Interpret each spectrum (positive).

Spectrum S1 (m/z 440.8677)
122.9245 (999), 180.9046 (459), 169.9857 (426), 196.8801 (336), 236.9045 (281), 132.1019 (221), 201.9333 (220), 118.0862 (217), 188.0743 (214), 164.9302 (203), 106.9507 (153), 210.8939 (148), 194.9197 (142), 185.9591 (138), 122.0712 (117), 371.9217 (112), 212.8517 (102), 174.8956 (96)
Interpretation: Reads as inorganic or metal-containing ion. Estimated probability 0.65. Eluted at 0.3 min.

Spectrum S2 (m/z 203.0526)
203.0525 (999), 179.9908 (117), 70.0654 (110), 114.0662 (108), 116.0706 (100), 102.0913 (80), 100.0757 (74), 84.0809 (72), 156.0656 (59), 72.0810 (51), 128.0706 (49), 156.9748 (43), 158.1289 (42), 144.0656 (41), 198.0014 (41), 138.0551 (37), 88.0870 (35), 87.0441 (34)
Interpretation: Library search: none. No confident formula. Small ions: 87.0441 C4H7O2+. Eluted at 0.3 min.

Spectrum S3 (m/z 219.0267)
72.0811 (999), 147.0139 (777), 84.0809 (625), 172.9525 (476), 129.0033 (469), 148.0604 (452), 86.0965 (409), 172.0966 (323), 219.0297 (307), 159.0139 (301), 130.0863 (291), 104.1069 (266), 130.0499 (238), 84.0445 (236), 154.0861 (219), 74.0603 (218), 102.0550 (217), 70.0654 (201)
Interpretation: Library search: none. No confident formula. Small ions: 130.0499 C5H8NO3+, 102.0550 C4H8NO2+, 84.0445 C4H6NO+, 74.0603 C3H8NO+, 70.0654 C4H8N+. Eluted at 0.3 min.

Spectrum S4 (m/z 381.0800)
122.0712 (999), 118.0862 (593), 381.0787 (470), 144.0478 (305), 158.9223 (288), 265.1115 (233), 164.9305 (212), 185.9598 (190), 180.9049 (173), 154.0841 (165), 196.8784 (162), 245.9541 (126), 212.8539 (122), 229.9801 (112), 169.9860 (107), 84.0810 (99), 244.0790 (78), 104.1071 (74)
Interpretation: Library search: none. No confident formula. Small ions: 118.0862 C5H12NO2+, 104.1071 C5H14NO+, 84.0810 C5H10N+. Eluted at 0.3 min.

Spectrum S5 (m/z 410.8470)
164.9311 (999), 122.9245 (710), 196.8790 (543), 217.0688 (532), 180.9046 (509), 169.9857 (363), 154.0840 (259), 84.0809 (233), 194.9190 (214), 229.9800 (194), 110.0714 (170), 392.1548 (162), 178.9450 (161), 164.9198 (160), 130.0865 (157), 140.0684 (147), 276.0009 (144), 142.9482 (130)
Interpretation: Reads as inorganic or metal-containing ion. Estimated probability 0.80. Eluted at 0.3 min.

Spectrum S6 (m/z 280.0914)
221.0186 (999, C5H11NaO6P+ loss of C3H9N), 104.1069 (797, C5H14NO+ choline), 262.1279 (473), 84.0809 (462, C5H10N+), 280.0954 (393, C8H20NNaO6P+ (precursor)), 130.0862 (331, C6H12NO2+), 262.0921 (302), 142.0863 (262, C7H12NO2+), 144.0478 (217), 86.0965 (189, C5H12N+), 180.0647 (180), 81.0336 (172, C5H5O+), 180.9041 (160), 244.0813 (143), 118.0862 (138, C5H12NO2+), 97.0284 (136, C5H5O2+), 70.0654 (134, C4H8N+), 152.0706 (123, C8H10NO2+)
Interpretation: Glycero-3-phosphocholine, C[N+](C)(C)CCOP(=O)([O-])OCC(O)CO; C8H20NO6P, [M+Na]+. No standard was run. Class: Glycerophospholipids. This scan alone may not settle the call. Estimated probability 0.91. Eluted at 0.3 min.
Ranked candidates for C8H20NO6P [M+Na]+: 91% Glycero-3-phosphocholine, C[N+](C)(C)CCOP(=O)([O-])OCC(O)CO; 9% none of these

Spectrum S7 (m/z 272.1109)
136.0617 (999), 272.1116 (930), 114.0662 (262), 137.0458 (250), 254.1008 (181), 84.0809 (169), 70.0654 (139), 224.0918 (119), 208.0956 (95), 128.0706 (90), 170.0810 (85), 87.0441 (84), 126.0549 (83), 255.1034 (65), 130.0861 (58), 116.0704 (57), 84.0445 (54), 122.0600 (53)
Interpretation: Best ion formula, uncertain: C10H19NNaO6+. Another ion of the same compound would help confirm this. Eluted at 0.3 min.

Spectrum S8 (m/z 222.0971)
84.0809 (999, C5H10N+), 138.0550 (941, C7H8NO2+ loss of CH8O4), 126.0549 (833, C6H8NO2+ loss of C2H8O4), 70.0654 (785, C4H8N+), 204.1232 (705), 58.0656 (623, C3H8N+), 175.0869 (592), 119.0491 (585), 144.0656 (572, C6H10NO3+ loss of C2H6O3), 178.1225 (566), 176.0711 (552), 84.0445 (473, C4H6NO+), 101.0598 (389, C5H9O2+), 74.0603 (381, C3H8NO+), 204.0882 (378), 158.0601 (361), 190.1075 (348), 72.0811 (344, C4H10N+)
Interpretation: Likely N-acetylglucosamine, CC(=O)NC1C(O)OC(CO)C(O)C1O or a close isomer (C8H15NO6, [M+H]+). Class: Organooxygen compounds. Estimated probability 0.82. Eluted at 0.4 min.
Ranked candidates for C8H15NO6 [M+H]+: 20% N-acetylglucosamine, CC(=O)NC1C(O)OC(CO)C(O)C1O; 15% N-Acetyl-D-Mannosamine, CC(=O)NC(C=O)C(O)C(O)C(O)CO; 3% CC(=O)NC1C(O)C(O)OC(CO)C1O; 62% none of these

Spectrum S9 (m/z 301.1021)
224.0554 (999, C10H10NO5+ loss of C2H7NO2), 70.0654 (955, C4H8N+), 266.0654 (859, C12H12NO6+ loss of H2O + NH3), 116.0706 (636, C5H10NO2+), 84.0809 (568, C5H10N+), 196.0602 (502, C9H10NO4+), 215.1024 (475, C9H15N2O4+ loss of C3H2O3), 241.0817 (457, C10H13N2O5+ loss of C2H4O2), 198.0756 (423, C9H12NO4+), 248.0551 (388, C12H10NO5+ loss of 2 H2O + NH3), 173.0920 (288, C7H13N2O3+), 238.0704 (270, C11H12NO5+ loss of CH5NO2), 114.0662 (241), 185.0918 (233, C8H13N2O3+), 115.0865 (224, C5H11N2O+), 158.0925 (219), 256.1296 (216), 152.0706 (215, C8H10NO2+)
Interpretation: Best ion formula, uncertain: C12H17N2O7+. Estimated probability 0.69. Eluted at 0.4 min.

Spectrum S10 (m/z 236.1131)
126.0550 (999, C6H8NO2+), 190.1438 (553), 144.0655 (536, C6H10NO3+ loss of C3H8O3), 138.0550 (504, C7H8NO2+ loss of C2H10O4), 146.0601 (442, C9H8NO+ loss of H10O5), 84.0445 (395, C4H6NO+), 84.0809 (384, C5H10N+), 186.0761 (343, C8H12NO4+ loss of CH6O2), 86.0601 (258, C4H8NO+), 60.0449 (240, C2H6NO+), 108.0444 (236, C6H6NO+), 219.0763 (221), 130.0499 (216, C5H8NO3+), 86.0965 (212, C5H12N+), 204.0870 (210, C8H14NO5+ loss of CH4O), 70.0655 (200, C4H8N+), 110.0713 (177), 168.0655 (169, C8H10NO3+ loss of CH8O3)
Interpretation: Likely Methyl 2-acetamido-2-deoxy-glucopyranoside, COC1OC(CO)C(O)C(O)C1NC(C)=O or a close isomer (C9H17NO6, [M+H]+). Class: Organooxygen compounds. Estimated probability 0.78. Eluted at 0.4 min.
Ranked candidates for C9H17NO6 [M+H]+: 27% Methyl 2-acetamido-2-deoxy-glucopyranoside, COC1OC(CO)C(O)C(O)C1NC(C)=O; 4% COC1OC(CO)C(O)C(NC(C)=O)C1O; 3% COC1OC(C(O)CO)C(O)C1NC(C)=O; 66% none of these

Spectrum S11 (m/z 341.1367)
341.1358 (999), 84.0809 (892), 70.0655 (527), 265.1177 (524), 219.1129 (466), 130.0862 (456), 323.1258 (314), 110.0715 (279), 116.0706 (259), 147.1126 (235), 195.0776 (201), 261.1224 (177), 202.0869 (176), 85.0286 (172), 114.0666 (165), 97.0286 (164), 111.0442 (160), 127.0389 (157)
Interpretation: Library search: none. Tentative formulas, best first: C15H22ClN4O3+, score 0.12; C16H17N6O3+, score 0.11. Losses from the precursor: H2O to 323.1258. Small ions: 147.1126 C6H15N2O2+, 116.0706 C5H10NO2+, 111.0442 C6H7O2+, 97.0286 C5H5O2+, 85.0286 C4H5O2+, 84.0809 C5H10N+, 70.0655 C4H8N+. Eluted at 0.4 min.

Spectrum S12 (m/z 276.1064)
138.0549 (999, C7H8NO2+), 126.0549 (276, C6H8NO2+), 144.0655 (215, C6H10NO3+), 168.0655 (160, C8H10NO3+), 84.0809 (114, C5H10N+), 84.0445 (101, C4H6NO+), 186.0761 (101, C8H12NO4+ loss of C3H6O3), 98.0600 (92, C5H8NO+), 139.0585 (82), 174.9915 (72), 86.0966 (68, C5H12N+), 70.0655 (65, C4H8N+), 276.1074 (65, C11H18NO7+ (precursor)), 193.0017 (61), 96.0444 (60, C5H6NO+), 72.0811 (56, C4H10N+), 129.1023 (48), 176.0818 (46)
Interpretation: [M+H-H2O]+ of C11H19NO8, probably N-Acetylmuramic Acid, CC(=O)NC1C(O)OC(CO)C(O)C1OC(C)C(=O)O. Class: Organooxygen compounds. Estimated probability 0.74. Eluted at 0.4 min.
Ranked candidates: 74% N-Acetylmuramic Acid, CC(=O)NC1C(O)OC(CO)C(O)C1OC(C)C(=O)O as [M+H-H2O]+; 13% CC(O)=NC1C2OCC(O2)C(O)C1OC(C)C(=O)O as [M+H]+; 13% none of these

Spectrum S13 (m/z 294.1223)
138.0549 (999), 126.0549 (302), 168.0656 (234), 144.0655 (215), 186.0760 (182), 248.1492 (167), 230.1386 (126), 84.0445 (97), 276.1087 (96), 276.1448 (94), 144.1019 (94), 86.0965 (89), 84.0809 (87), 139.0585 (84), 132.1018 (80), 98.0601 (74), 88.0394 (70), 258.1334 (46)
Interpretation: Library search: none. No confident formula. Small ions: 144.0655 C6H10NO3+, 88.0394 C3H6NO2+, 86.0965 C5H12N+, 84.0809 C5H10N+, 84.0445 C4H6NO+. Eluted at 0.4 min.

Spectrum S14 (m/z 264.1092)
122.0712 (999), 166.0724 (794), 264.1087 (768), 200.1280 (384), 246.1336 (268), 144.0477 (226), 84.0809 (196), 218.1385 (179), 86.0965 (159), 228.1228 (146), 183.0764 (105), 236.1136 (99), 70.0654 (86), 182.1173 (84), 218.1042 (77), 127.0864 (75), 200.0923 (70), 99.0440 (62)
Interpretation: Best ion formula, uncertain: C10H18NO7+. This scan alone may not settle the call. Eluted at 0.4 min.

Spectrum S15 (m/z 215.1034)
70.0654 (999, C4H8N+), 72.0810 (856, C4H10N+), 215.1042 (441, C9H15N2O4+ (precursor)), 198.0761 (438, C9H12NO4+ loss of NH3), 152.0706 (397, C8H10NO2+ loss of CH5NO2), 113.9636 (379), 116.0706 (343, C5H10NO2+ loss of C4H5NO2), 180.0657 (290, C9H10NO3+ loss of H2O + NH3), 84.0809 (269, C5H10N+), 197.0922 (264, C9H13N2O3+ loss of H2O), 179.0817 (246, C9H11N2O2+ loss of 2 H2O), 174.9915 (238), 193.0018 (204), 170.0810 (191, C8H12NO3+ loss of CH3NO), 130.0499 (189, C5H8NO3+ loss of C4H7NO), 131.9742 (185), 138.0550 (169, C7H8NO2+ loss of C2H7NO2), 157.0495 (166, C7H9O4+ loss of C2H6N2)
Interpretation: Ion C9H15N2O4+, likely [M+H]+ of C9H14N2O4; structure open. Class: Carboxylic acids and derivatives. Estimated probability 0.80. Eluted at 0.4 min.

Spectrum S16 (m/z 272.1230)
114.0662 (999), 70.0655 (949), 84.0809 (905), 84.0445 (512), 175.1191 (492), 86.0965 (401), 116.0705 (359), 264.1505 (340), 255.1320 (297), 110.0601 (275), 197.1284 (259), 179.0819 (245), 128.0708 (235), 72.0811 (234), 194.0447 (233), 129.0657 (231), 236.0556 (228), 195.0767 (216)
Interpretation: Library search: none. Tentative formulas, best first: C11H18N3O5+, score 0.12. Small ions: 129.0657 C5H9N2O2+, 116.0705 C5H10NO2+, 86.0965 C5H12N+, 84.0809 C5H10N+, 84.0445 C4H6NO+, 72.0811 C4H10N+, 70.0655 C4H8N+. Eluted at 0.4 min.

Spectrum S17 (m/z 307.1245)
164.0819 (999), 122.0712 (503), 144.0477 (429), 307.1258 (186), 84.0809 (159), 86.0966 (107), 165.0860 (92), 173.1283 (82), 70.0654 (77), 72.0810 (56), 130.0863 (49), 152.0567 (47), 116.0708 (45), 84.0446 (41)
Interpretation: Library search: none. No confident formula. Small ions: 86.0966 C5H12N+, 84.0809 C5H10N+, 72.0810 C4H10N+, 70.0654 C4H8N+. Eluted at 0.4 min.

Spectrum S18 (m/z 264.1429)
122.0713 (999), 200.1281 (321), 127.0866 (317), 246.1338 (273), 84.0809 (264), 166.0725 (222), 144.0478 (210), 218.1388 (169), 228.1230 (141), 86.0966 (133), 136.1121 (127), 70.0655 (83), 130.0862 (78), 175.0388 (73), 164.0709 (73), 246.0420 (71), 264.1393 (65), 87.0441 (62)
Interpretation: Ion formula C11H22NO6+; adduct and structure open. This scan alone may not settle the call. Eluted at 0.4 min.

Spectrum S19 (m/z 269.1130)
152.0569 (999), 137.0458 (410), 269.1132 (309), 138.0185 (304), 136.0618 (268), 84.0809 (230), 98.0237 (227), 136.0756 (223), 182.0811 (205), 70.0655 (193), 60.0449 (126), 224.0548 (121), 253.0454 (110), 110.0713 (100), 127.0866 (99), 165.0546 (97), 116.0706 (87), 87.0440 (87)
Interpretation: Ion formula C12H17N2O5+; adduct and structure open. Eluted at 0.5 min.

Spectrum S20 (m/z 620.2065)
97.0284 (999, C5H5O2+), 189.0394 (819, C7H9O6+), 133.0495 (798, C5H9O4+), 171.0287 (563, C7H7O5+), 115.0389 (481, C5H7O3+), 265.0912 (464, C10H17O8+), 247.0802 (307, C10H15O7+), 70.0655 (188), 145.0497 (181, C6H9O4+), 69.0338 (175, C4H5O+), 207.0500 (155, C7H11O7+), 187.0599 (142, C8H11O5+), 85.0286 (136, C4H5O2+), 229.0705 (132, C10H13O6+), 73.0288 (81, C3H5O2+), 157.0495 (74, C7H9O4+), 190.0421 (66), 143.0334 (56, C6H7O4+)
Interpretation: Ion C22H38NO19+, likely [M+NH4]+ of C22H34O19; structure open. Class: Organooxygen compounds. Estimated probability 0.85. Eluted at 0.5 min.
Ranked candidates for C22H34O19 [M+NH4]+: 43% Ribocitrin, O=C(O)CCC(CC(=O)O)(OC1OC(CO)C(OC2OC(CO)C(O)C2OC2OC(CO)C(O)C2O)C1O)C(=O)O; 11% O=C(O)CCC(CC(=O)O)(OC1OC(CO)C(OC2OC(CO)C(O)C2O)C1OC1OC(CO)C(O)C1O)C(=O)O; 46% none of these

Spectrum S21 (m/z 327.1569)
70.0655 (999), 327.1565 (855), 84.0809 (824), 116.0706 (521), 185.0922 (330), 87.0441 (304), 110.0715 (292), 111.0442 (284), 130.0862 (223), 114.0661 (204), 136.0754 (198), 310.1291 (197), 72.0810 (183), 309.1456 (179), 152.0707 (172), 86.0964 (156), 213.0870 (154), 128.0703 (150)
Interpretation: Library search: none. No confident formula. Losses from the precursor: H2O to 309.1456. Small ions: 116.0706 C5H10NO2+, 111.0442 C6H7O2+, 87.0441 C4H7O2+, 86.0964 C5H12N+, 84.0809 C5H10N+, 72.0810 C4H10N+, 70.0655 C4H8N+. Eluted at 0.5 min.

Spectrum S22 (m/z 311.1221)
70.0654 (999, C4H8N+), 311.1232 (822, C12H20N2NaO6+ (precursor)), 213.1236 (785, C10H17N2O3+ loss of C2H3NaO3), 84.0809 (745, C5H10N+), 116.0708 (327, C5H10NO2+), 150.0550 (291, C8H8NO2+), 136.0757 (284, C8H10NO+), 130.0864 (239, C6H12NO2+), 122.0711 (238), 126.0549 (219, C6H8NO2+), 166.0611 (205), 72.0810 (202, C4H10N+), 87.0441 (195, C4H7O2+), 86.0965 (175, C5H12N+), 293.1128 (169), 294.0982 (162), 264.1052 (156), 98.0601 (149, C5H8NO+)
Interpretation: Best ion formula, uncertain: C12H20N2NaO6+. Another ion of the same compound would help confirm this. Estimated probability 0.62. Eluted at 0.5 min.

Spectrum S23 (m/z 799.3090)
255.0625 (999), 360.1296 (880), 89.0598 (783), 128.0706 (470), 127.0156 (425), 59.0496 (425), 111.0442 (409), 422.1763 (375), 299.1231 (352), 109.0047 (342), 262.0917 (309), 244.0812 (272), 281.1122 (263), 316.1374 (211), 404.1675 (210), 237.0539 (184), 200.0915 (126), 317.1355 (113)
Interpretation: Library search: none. No confident formula. Small ions: 111.0442 C6H7O2+, 89.0598 C4H9O2+, 59.0496 C3H7O+. Eluted at 0.5 min.

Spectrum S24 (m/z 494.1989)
138.0550 (999, C7H8NO2+), 148.0604 (942, C5H10NO4+), 126.0549 (441, C6H8NO2+), 116.0705 (320, C5H10NO2+), 144.0657 (294, C6H10NO3+), 168.0656 (225, C8H10NO3+), 84.0445 (210, C4H6NO+), 84.0810 (188, C5H10N+), 70.0654 (185, C4H8N+), 102.0550 (183, C4H8NO2+), 186.0761 (173, C8H12NO4+), 130.0499 (164, C5H8NO3+), 301.1382 (158, C13H21N2O6+), 291.1183 (113, C11H19N2O7+), 231.0802 (61, C17H11O+), 149.0637 (60), 139.0585 (59), 329.1358 (57, C14H21N2O7+)
Interpretation: [M+H]+ of C19H31N3O12; a weak lead is CC(=O)NC1C(O)OC(CO)C(O)C1OC(C)C(=O)NC(C)C(=O)NC(CCC(=O)O)C(=O)O or something close to it. Estimated probability 0.57. Eluted at 0.5 min.
Ranked candidates for C19H31N3O12 [M+H]+: 57% CC(=O)NC1C(O)OC(CO)C(O)C1OC(C)C(=O)NC(C)C(=O)NC(CCC(=O)O)C(=O)O; 43% none of these

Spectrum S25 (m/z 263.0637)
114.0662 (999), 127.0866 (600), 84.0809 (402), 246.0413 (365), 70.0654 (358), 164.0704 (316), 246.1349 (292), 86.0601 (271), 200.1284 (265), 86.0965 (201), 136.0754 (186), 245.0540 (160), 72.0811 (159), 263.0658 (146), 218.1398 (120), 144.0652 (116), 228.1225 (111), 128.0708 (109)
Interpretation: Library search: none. No confident formula. Losses from the precursor: H2O to 245.0540. Small ions: 144.0652 C6H10NO3+, 128.0708 C6H10NO2+, 86.0601 C4H8NO+, 84.0809 C5H10N+, 72.0811 C4H10N+, 70.0654 C4H8N+. Eluted at 0.5 min.

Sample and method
Species: Mus musculus
MS platform: Q Exactive
Study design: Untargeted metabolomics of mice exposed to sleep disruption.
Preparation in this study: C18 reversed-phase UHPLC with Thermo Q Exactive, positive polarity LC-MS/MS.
Sample: method: C18 reversed-phase UHPLC, positive mode, Q Exactive; strain: C57BL/6N; treatment: sleep disruption (group not specified)
Study: ONR MouseStudy
